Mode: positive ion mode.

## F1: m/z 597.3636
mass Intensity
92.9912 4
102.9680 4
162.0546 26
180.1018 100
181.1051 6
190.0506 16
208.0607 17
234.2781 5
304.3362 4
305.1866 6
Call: Likely Stercobilinogen, CCC1C(=O)NC(Cc2[nH]c(Cc3[nH]c(CC4NC(=O)C(C)C4CC)c(C)c3CCC(=O)O)c(CCC(=O)O)c2C)C1C (C33H48N4O6, [M+H]+). This ion alone may not settle the call. (p = 0.72). Eluted at 5.2 min.

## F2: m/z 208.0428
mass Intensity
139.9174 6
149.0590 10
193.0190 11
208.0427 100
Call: Best ion formula, uncertain: C10H10NO2S+. (p = 0.55). Eluted at 2.6 min.

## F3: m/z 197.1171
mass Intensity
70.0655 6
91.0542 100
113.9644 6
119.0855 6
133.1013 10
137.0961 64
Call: Neutral losses: C2H4O2 to 137.0961, CH2O2 + H2O to 133.1013. Ion C11H17O3+, likely [M+H]+ of C11H16O3; structure open. (p = 0.78). Eluted at 2.8 min.

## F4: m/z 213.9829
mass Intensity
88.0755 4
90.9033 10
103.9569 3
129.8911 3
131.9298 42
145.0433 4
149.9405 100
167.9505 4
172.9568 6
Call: Reads as inorganic or metal-containing ion. (p = 0.80). Eluted at 8.8 min.

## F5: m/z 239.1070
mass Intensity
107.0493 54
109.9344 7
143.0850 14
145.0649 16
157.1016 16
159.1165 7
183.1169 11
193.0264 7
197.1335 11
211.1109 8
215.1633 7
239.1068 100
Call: Best ion formula, uncertain: C16H15O2+. (p = 0.67). Eluted at 3.2 min.

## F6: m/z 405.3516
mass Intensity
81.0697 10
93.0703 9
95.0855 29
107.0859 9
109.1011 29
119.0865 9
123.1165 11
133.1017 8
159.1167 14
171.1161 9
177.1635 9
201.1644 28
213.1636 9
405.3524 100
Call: Assigned ions: 109.1011 C8H13+, 95.0855 C7H11+. Best ion formula, uncertain: C30H45+. (p = 0.78). Eluted at 7.6 min.

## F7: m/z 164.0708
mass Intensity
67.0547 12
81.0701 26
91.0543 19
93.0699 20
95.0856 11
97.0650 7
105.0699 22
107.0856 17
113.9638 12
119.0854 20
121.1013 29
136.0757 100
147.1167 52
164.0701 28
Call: Neutral losses: CO to 136.0757. Main product ions: 136.0757 C8H10NO+, 105.0699 C8H9+, 81.0701 C6H9+. Best ion formula, uncertain: C9H10NO2+. (p = 0.74). Eluted at 3.4 min.

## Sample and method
Species: Mus musculus
Mass spectrometer: Q Exactive
Study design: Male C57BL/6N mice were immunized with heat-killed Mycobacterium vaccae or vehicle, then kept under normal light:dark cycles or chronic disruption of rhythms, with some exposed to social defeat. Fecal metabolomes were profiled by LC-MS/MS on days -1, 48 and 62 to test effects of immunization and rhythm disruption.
Time: day 48
Setting: normal light:dark cycle
Treatment: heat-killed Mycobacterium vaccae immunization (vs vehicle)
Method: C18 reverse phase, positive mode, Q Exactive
Latitude and longitude as deposited: 40.10 N, 107.25 W
Material: feces
Social defeat: SD
Strain: C57BL/6N
Project: ONR Primary - Stool
